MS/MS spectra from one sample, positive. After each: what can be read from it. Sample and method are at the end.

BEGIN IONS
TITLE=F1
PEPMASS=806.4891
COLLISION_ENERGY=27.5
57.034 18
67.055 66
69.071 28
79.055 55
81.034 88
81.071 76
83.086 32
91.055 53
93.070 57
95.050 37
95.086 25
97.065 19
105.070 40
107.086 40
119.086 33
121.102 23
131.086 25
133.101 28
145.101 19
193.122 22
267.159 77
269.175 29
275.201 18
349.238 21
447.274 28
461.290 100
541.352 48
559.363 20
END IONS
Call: Fragments with one fitting formula: 145.101 C11H13+, 133.101 C10H13+, 131.086 C10H11+, 121.102 C9H13+, 119.086 C9H11+, 107.086 C8H11+, 105.070 C8H9+, 97.065 C6H9O+, 95.086 C7H11+, 95.050 C6H7O+, 93.070 C7H9+, 91.055 C7H7+. Often a marker: 91.055 (benzyl or tropylium); isomers are possible. Formula: undetermined. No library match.

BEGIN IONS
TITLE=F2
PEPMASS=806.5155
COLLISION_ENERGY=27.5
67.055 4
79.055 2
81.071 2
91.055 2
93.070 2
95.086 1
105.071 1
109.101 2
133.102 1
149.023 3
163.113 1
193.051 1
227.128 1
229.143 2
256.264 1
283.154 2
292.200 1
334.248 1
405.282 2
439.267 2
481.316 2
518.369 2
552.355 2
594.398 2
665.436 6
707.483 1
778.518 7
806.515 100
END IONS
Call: Fragments with one fitting formula: 133.102 C10H13+, 109.101 C8H13+, 95.086 C7H11+, 93.070 C7H9+, 91.055 C7H7+. Often a marker: 91.055 (benzyl or tropylium); isomers are possible. Formula: undetermined. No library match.

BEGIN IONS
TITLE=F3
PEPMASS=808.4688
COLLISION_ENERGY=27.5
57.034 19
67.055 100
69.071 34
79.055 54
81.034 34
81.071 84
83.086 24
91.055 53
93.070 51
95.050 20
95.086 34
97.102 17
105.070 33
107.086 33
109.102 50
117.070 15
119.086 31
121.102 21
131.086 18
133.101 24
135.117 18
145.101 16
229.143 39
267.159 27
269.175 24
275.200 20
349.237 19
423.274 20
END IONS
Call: Best ion formula, uncertain: C39H70NO16+.
Fragment ions: 423.274 C24H39O6+; 349.237 C21H33O4+; 275.200 C18H27O2+; 269.175 C15H25O4+; 267.159 C15H23O4+; 229.143 C12H21O4+; 145.101 C11H13+; 135.117 C10H15+; 133.101 C10H13+; 131.086 C10H11+; 121.102 C9H13+; 119.086 C9H11+; 117.070 C9H9+; 109.102 C8H13+; 107.086 C8H11+; 105.070 C8H9+; 97.102 C7H13+; 95.086 C7H11+; 95.050 C6H7O+; 93.070 C7H9+; 91.055 C7H7+; 83.086 C6H11+; 81.071 C6H9+; 81.034 C5H5O+; 79.055 C6H7+; 69.071 C5H9+; 67.055 C5H7+; 57.034 C3H5O+

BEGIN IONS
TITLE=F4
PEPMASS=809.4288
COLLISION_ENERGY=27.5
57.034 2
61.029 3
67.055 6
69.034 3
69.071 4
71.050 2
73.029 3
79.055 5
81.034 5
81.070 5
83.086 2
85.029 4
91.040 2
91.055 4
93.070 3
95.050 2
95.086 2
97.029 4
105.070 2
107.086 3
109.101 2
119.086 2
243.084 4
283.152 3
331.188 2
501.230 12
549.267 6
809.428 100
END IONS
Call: Fragments with one fitting formula: 119.086 C9H11+, 109.101 C8H13+, 107.086 C8H11+, 105.070 C8H9+, 97.029 C5H5O2+, 95.086 C7H11+, 93.070 C7H9+, 91.055 C7H7+, 85.029 C4H5O2+, 83.086 C6H11+, 81.070 C6H9+, 73.029 C3H5O2+. Often a marker: 91.055 (benzyl or tropylium); isomers are possible. Formula: undetermined. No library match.

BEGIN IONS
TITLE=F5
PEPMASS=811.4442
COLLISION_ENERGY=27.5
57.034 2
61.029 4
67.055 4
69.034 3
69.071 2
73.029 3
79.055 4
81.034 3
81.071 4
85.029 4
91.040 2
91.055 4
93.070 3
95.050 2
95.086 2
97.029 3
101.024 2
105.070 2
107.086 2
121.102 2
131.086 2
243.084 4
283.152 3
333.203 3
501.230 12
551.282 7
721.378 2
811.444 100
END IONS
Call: Best ion formula, uncertain: C40H68NaO15+.
Fragment ions: 811.444 precursor; 551.282 C27H44NaO10+; 501.230 C22H38NaO11+; 333.203 C18H30NaO4+; 283.152 C13H24NaO5+; 243.084 C9H16NaO6+; 131.086 C10H11+; 121.102 C9H13+; 107.086 C8H11+; 105.070 C8H9+; 101.024 C4H5O3+; 97.029 C5H5O2+; 95.086 C7H11+; 95.050 C6H7O+; 93.070 C7H9+; 91.055 C7H7+; 91.040 C3H7O3+; 85.029 C4H5O2+; 81.071 C6H9+; 81.034 C5H5O+; 79.055 C6H7+; 73.029 C3H5O2+; 69.071 C5H9+; 69.034 C4H5O+; 67.055 C5H7+; 61.029 C2H5O2+; 57.034 C3H5O+

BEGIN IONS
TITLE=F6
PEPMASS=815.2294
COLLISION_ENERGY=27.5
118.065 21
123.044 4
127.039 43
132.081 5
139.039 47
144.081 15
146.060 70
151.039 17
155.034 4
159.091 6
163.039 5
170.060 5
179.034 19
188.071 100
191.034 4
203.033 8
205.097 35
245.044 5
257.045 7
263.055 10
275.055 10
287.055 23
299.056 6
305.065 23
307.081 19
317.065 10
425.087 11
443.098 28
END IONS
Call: Fragments with one fitting formula: 159.091 C10H11N2+, 144.081 C10H10N+, 139.039 C7H7O3+, 132.081 C9H10N+, 127.039 C6H7O3+, 118.065 C8H8N+. Formula: undetermined. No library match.

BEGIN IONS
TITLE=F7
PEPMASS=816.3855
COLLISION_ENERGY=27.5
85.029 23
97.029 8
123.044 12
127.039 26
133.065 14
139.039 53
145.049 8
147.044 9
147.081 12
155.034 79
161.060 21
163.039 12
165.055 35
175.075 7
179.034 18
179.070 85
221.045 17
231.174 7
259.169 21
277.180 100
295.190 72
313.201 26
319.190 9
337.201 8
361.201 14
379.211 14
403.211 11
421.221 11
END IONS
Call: Fragments with one fitting formula: 155.034 C7H7O4+, 145.049 C6H9O4+, 139.039 C7H7O3+, 127.039 C6H7O3+, 123.044 C7H7O2+, 97.029 C5H5O2+, 85.029 C4H5O2+. Formula: undetermined. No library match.

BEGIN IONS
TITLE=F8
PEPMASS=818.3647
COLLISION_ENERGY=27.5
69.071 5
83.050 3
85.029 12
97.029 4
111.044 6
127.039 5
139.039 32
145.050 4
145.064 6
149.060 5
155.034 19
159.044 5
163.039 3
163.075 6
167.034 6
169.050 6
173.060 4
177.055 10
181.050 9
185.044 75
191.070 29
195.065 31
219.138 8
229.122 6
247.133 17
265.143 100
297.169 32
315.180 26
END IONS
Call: Fragments with one fitting formula: 169.050 C8H9O4+, 155.034 C7H7O4+, 145.064 C10H9O+, 139.039 C7H7O3+, 111.044 C6H7O2+, 85.029 C4H5O2+. Formula: undetermined. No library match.

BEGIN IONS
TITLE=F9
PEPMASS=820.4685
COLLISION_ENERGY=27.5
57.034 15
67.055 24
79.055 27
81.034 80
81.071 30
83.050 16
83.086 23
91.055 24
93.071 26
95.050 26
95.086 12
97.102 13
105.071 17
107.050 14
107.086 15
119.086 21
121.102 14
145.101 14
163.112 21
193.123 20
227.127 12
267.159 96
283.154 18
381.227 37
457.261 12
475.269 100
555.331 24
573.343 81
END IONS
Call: Fragments with one fitting formula: 163.112 C11H15O+, 145.101 C11H13+, 121.102 C9H13+, 119.086 C9H11+, 107.086 C8H11+, 107.050 C7H7O+, 97.102 C7H13+, 91.055 C7H7+. Often a marker: 91.055 (benzyl or tropylium); isomers are possible. Formula: undetermined. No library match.

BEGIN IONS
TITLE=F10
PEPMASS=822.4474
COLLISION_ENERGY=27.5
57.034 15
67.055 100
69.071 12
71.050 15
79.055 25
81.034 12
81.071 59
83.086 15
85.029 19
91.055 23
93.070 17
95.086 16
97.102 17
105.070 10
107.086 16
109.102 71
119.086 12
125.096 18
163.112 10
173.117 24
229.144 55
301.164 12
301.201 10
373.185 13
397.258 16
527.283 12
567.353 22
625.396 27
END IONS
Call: Fragments with one fitting formula: 173.117 C9H17O3+, 163.112 C11H15O+, 125.096 C8H13O+, 119.086 C9H11+, 109.102 C8H13+, 107.086 C8H11+, 105.070 C8H9+, 97.102 C7H13+, 93.070 C7H9+, 91.055 C7H7+. Often a marker: 91.055 (benzyl or tropylium); isomers are possible. Formula: undetermined. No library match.

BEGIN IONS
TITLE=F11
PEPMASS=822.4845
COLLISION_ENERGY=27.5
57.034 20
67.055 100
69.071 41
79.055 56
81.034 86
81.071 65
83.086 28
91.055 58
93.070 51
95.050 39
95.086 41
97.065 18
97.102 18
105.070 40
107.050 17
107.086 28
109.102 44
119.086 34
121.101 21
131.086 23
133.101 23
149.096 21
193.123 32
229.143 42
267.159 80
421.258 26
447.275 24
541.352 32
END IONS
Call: Fragments with one fitting formula: 149.096 C10H13O+, 133.101 C10H13+, 131.086 C10H11+, 121.101 C9H13+, 119.086 C9H11+, 109.102 C8H13+, 107.086 C8H11+, 107.050 C7H7O+, 105.070 C8H9+, 97.102 C7H13+, 97.065 C6H9O+, 95.086 C7H11+, 95.050 C6H7O+, 93.070 C7H9+, 91.055 C7H7+. Often a marker: 91.055 (benzyl or tropylium); isomers are possible. Formula: undetermined. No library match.

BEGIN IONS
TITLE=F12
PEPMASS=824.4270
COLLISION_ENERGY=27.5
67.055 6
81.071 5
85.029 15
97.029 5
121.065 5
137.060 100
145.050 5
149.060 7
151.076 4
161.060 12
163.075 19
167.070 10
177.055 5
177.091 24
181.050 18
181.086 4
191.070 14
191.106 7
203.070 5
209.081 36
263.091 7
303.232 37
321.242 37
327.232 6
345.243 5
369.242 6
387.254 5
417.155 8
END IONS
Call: Fragments with one fitting formula: 145.050 C6H9O4+, 137.060 C8H9O2+, 121.065 C8H9O+. Formula: undetermined. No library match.

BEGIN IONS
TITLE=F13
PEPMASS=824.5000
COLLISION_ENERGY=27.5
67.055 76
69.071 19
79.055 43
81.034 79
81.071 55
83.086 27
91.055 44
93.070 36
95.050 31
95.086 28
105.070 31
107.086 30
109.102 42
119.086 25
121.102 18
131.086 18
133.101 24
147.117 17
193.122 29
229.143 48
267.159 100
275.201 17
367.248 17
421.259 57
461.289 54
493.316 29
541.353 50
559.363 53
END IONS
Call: Fragments with one fitting formula: 147.117 C11H15+, 133.101 C10H13+, 131.086 C10H11+, 121.102 C9H13+, 119.086 C9H11+, 109.102 C8H13+, 107.086 C8H11+, 105.070 C8H9+, 95.086 C7H11+, 95.050 C6H7O+, 93.070 C7H9+, 91.055 C7H7+. Often a marker: 91.055 (benzyl or tropylium); isomers are possible. Formula: undetermined. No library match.

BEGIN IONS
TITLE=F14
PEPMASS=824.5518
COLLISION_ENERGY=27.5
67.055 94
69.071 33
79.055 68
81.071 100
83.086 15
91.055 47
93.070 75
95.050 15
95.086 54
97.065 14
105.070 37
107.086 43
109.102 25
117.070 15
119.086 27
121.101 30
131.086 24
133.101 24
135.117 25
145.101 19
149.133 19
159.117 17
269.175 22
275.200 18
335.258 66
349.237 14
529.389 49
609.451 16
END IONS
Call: Fragments with one fitting formula: 159.117 C12H15+, 149.133 C11H17+, 145.101 C11H13+, 135.117 C10H15+, 133.101 C10H13+, 131.086 C10H11+, 121.101 C9H13+, 119.086 C9H11+, 117.070 C9H9+, 109.102 C8H13+, 107.086 C8H11+, 105.070 C8H9+, 97.065 C6H9O+, 95.086 C7H11+, 95.050 C6H7O+, 93.070 C7H9+, 91.055 C7H7+. Often a marker: 91.055 (benzyl or tropylium); isomers are possible. Formula: undetermined. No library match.

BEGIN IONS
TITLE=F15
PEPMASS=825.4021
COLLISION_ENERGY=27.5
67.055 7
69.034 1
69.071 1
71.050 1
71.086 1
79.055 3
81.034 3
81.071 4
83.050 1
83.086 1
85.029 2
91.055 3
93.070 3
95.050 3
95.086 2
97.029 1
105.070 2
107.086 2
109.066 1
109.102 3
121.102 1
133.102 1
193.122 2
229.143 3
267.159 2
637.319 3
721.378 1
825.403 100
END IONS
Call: Fragments with one fitting formula: 133.102 C10H13+, 109.102 C8H13+, 105.070 C8H9+, 95.050 C6H7O+, 93.070 C7H9+, 91.055 C7H7+. Often a marker: 91.055 (benzyl or tropylium); isomers are possible. Formula: undetermined. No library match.

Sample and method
Study organism: Ardisia japonica
Instrument: Q Exactive
Dataset: Reference metabolome of Ardisia japonica, several tissues, redundant spectra removed
